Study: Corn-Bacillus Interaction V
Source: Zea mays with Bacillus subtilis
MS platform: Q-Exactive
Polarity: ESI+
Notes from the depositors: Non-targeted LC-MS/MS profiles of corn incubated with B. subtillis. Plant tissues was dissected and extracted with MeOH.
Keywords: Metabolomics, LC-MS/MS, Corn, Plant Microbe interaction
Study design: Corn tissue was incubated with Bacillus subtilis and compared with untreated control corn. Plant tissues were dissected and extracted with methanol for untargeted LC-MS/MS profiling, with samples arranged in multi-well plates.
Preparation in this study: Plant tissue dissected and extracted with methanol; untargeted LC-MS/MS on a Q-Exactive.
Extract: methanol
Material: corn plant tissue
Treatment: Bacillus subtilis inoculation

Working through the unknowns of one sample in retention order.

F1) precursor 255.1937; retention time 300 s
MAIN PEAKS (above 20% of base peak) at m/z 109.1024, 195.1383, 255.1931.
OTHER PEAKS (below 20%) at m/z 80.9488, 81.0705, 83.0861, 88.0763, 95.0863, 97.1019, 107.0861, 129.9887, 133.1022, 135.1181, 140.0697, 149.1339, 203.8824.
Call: Not annotated.

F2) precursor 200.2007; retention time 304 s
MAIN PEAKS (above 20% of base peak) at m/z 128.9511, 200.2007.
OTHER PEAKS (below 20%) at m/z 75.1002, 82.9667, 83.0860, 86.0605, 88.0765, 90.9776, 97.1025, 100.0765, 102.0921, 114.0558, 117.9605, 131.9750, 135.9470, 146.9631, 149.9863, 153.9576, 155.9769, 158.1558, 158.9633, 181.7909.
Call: Likely formula C12H25NO ([M+H]+, ion C12H26NO+).

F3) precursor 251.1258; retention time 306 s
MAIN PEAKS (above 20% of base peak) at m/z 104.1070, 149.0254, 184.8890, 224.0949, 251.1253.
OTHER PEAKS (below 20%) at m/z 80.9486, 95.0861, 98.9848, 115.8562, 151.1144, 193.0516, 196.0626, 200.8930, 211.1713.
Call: The ion is C12H20NaO4+. Another ion of the same compound would help confirm this. Much of the strong signal is not assigned to this ion.

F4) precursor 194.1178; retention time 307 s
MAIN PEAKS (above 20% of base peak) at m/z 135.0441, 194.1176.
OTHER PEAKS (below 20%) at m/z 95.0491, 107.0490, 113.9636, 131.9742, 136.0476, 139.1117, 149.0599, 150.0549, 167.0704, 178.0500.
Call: Tentative composition C11H16NO2+.

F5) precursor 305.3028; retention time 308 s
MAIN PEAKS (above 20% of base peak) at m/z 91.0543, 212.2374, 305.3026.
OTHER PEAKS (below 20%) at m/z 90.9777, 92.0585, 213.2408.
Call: Likely Benzododecinium, CCCCCCCCCCCC[N+](C)(C)Cc1ccccc1 or a close isomer (C21H38N, [M]+). Likely class: Benzene and substituted derivatives. The selected precursor is its M+1 isotope peak.

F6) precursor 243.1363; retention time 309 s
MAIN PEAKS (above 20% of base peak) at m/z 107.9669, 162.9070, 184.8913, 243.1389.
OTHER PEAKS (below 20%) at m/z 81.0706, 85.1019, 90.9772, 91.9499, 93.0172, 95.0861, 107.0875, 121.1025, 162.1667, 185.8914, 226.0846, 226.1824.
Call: Small ions: 95.0861 C7H11+, 85.1019 C6H13+, 81.0706 C6H9+.

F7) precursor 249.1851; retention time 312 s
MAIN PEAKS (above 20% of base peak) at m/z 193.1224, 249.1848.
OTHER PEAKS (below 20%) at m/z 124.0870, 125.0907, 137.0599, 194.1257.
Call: [M+H]+ of C16H24O2, probably 3',5'-Bis(tert-butyl)-4'-hydroxyacetophenone, CC(=O)c1cc(C(C)(C)C)c(O)c(C(C)(C)C)c1.
Structure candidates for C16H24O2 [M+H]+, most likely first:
  3',5'-Bis(tert-butyl)-4'-hydroxyacetophenone, CC(=O)c1cc(C(C)(C)C)c(O)c(C(C)(C)C)c1: 70%
  methyl 3,5-ditert-butylbenzoate, COC(=O)c1cc(C(C)(C)C)cc(C(C)(C)C)c1: 6%
  3,5-ditert-butyl-2-methoxybenzaldehyde, COc1c(C=O)cc(C(C)(C)C)cc1C(C)(C)C: 4%
  something else: 20%

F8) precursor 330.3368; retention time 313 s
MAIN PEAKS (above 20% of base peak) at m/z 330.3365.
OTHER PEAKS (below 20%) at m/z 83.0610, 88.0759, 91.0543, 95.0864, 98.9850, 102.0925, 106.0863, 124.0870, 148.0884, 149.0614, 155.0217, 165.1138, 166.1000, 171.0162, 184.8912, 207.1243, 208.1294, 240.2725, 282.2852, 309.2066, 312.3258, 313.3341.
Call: The ion is C20H44NO2+. A better scan would help confirm this.

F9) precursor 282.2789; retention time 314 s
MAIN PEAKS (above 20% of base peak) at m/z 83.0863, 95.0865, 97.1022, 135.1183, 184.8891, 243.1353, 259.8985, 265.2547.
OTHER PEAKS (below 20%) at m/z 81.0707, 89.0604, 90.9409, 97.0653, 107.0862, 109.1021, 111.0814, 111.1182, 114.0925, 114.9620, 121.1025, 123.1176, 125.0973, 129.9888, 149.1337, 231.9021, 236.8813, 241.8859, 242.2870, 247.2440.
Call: Small ions: 123.1176 C9H15+, 111.0814 C7H11O+, 109.1021 C8H13+, 97.1022 C7H13+, 97.0653 C6H9O+, 95.0865 C7H11+, 83.0863 C6H11+, 81.0707 C6H9+.

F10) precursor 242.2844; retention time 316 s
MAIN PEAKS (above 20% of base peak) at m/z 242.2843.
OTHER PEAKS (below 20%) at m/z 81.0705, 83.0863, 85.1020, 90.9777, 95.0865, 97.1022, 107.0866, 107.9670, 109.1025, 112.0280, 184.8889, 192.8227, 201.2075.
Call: The ion is C16H36N+. A better scan would help confirm this.

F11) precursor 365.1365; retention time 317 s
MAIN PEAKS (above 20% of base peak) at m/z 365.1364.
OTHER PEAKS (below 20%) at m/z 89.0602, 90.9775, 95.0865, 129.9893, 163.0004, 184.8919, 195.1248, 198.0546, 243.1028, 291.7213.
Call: Tentative composition C20H22NaO5+. Another ion of the same compound would help confirm this.

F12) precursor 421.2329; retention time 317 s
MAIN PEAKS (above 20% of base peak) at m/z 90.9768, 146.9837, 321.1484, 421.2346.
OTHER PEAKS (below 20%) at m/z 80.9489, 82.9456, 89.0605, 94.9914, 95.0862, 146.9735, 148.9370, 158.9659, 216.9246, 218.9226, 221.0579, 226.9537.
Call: The ion is C18H39NaO7P+.

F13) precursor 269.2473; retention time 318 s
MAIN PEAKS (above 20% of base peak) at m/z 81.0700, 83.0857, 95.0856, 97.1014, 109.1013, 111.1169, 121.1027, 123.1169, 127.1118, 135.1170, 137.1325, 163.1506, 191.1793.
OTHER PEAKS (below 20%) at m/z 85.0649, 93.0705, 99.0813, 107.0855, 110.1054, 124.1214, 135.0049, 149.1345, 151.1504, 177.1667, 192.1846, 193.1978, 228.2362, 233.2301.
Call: Likely formula C17H32O2 ([M+H]+, ion C17H33O2+).

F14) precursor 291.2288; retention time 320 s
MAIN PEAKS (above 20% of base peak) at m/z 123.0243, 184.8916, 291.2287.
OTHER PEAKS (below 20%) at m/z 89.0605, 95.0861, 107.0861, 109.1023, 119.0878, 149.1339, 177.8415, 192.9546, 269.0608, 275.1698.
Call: Small ions: 95.0861 C7H11+, 89.0605 C4H9O2+.

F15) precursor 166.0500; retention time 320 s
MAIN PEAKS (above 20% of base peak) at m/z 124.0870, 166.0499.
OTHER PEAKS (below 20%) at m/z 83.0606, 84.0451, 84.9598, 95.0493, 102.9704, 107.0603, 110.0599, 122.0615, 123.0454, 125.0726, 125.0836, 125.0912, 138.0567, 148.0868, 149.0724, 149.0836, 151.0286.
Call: The ion is C8H8NO3+. A better scan would help confirm this.

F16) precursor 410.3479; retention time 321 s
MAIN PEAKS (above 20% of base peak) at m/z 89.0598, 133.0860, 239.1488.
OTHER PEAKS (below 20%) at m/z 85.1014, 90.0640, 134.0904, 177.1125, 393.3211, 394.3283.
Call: [M+NH4]+ of C21H44O6; a weak lead is 2-[2-[2-[2-(2-undecoxyethoxy)ethoxy]ethoxy]ethoxy]ethanol, CCCCCCCCCCCOCCOCCOCCOCCOCCO or something close to it. Likely class: Organooxygen compounds.
Structure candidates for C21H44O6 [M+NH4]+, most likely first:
  2-[2-[2-[2-(2-undecoxyethoxy)ethoxy]ethoxy]ethoxy]ethanol, CCCCCCCCCCCOCCOCCOCCOCCOCCO: 66%
  CC(C)CCCCCCCCOCCOCCOCCOCCOCCO: 5%
  something else: 29%

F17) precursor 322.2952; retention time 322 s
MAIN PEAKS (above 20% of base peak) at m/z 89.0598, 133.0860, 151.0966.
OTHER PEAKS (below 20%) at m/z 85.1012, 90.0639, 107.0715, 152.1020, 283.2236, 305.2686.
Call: [M+NH4]+ of C17H36O4; a weak lead is 2-[2-(2-undecoxyethoxy)ethoxy]ethanol, CCCCCCCCCCCOCCOCCOCCO or something close to it. Likely class: Organooxygen compounds.
Structure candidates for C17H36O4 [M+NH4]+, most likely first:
  2-[2-(2-undecoxyethoxy)ethoxy]ethanol, CCCCCCCCCCCOCCOCCOCCO: 68%
  2-[2-[2-(9-methyldecoxy)ethoxy]ethoxy]ethanol, CC(C)CCCCCCCCOCCOCCOCCO: 7%
  something else: 25%

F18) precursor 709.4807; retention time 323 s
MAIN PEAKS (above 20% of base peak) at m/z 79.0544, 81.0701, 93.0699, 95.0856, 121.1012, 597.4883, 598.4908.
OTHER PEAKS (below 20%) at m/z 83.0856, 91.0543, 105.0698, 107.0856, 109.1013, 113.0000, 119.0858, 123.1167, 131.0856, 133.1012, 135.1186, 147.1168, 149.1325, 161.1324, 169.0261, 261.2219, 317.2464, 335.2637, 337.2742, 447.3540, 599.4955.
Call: [M+H]+ of C40H69O8P; a weak lead is CCC=CCC=CCC=CCCCCCCCC(=O)OC(COC(=O)CCCCCCCC=CCC=CCCCCC)COP(=O)(O)OC or something close to it. Likely class: Glycerophospholipids.
Structure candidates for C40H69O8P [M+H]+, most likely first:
  CCC=CCC=CCC=CCCCCCCCC(=O)OC(COC(=O)CCCCCCCC=CCC=CCCCCC)COP(=O)(O)OC: 56%
  something else: 44%

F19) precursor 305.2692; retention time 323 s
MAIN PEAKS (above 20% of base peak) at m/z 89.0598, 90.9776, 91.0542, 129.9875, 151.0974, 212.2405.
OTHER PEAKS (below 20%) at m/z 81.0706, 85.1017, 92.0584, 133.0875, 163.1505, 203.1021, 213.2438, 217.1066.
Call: [M+H]+ of C17H36O4; a weak lead is 2-[2-(2-undecoxyethoxy)ethoxy]ethanol, CCCCCCCCCCCOCCOCCOCCO or something close to it. Likely class: Organooxygen compounds.
Structure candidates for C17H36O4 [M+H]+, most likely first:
  2-[2-(2-undecoxyethoxy)ethoxy]ethanol, CCCCCCCCCCCOCCOCCOCCO: 61%
  something else: 39%
